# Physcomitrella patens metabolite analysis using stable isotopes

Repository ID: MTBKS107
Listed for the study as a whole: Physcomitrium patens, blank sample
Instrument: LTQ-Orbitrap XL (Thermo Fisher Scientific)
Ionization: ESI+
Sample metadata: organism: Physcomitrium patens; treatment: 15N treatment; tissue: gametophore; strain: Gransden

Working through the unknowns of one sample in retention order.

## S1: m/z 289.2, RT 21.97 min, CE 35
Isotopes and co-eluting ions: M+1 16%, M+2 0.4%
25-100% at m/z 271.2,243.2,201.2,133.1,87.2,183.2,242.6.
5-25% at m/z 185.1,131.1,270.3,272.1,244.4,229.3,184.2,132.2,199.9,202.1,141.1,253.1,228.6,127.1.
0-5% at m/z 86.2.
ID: Best ion formula, uncertain: C18H29N2O+. The call may need more than this one scan.

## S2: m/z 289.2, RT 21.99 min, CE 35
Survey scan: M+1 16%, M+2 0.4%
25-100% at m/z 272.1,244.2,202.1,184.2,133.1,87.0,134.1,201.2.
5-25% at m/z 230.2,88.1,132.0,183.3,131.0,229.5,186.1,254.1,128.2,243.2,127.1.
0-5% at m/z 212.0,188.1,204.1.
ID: Best ion formula, uncertain: C18H29N2O+. The call may need more than this one scan.

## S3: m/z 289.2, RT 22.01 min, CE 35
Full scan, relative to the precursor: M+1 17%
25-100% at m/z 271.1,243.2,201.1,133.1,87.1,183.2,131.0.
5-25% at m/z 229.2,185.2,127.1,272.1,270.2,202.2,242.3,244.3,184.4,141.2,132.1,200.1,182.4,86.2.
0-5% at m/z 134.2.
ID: Best ion formula, uncertain: C18H29N2O+. The call may need more than this one scan.

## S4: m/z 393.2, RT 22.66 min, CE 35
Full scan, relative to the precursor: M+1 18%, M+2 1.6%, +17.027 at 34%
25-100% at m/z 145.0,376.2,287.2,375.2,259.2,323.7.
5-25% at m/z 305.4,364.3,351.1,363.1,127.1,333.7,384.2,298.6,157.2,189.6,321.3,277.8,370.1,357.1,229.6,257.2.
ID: Best ion formula, uncertain: C16H26N4NaO6+. The call may need more than this one scan.

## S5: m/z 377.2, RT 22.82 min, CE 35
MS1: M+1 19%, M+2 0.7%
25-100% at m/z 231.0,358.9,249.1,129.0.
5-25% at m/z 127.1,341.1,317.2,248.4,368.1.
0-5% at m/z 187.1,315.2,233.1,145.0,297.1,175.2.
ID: Best ion formula, uncertain: C17H29O9+. The call may need more than this one scan.

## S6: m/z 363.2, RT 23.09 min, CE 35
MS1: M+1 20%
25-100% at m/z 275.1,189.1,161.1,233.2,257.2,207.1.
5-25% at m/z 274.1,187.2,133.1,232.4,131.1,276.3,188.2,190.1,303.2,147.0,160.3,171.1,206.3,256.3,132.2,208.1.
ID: Best ion formula, uncertain: C21H31O5+. The call may need more than this one scan.

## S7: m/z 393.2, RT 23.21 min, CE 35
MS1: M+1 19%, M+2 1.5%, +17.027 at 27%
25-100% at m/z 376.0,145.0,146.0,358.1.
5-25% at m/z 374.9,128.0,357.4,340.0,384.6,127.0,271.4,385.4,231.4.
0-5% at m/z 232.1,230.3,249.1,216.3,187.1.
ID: Best ion formula, uncertain: C17H29O10+. The call may need more than this one scan.

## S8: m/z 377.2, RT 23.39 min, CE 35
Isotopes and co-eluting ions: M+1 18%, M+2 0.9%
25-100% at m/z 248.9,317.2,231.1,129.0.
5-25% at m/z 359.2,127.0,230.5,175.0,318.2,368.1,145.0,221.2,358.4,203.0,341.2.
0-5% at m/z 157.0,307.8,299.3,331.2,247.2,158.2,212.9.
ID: Best ion formula, uncertain: C17H29O9+. The call may need more than this one scan.
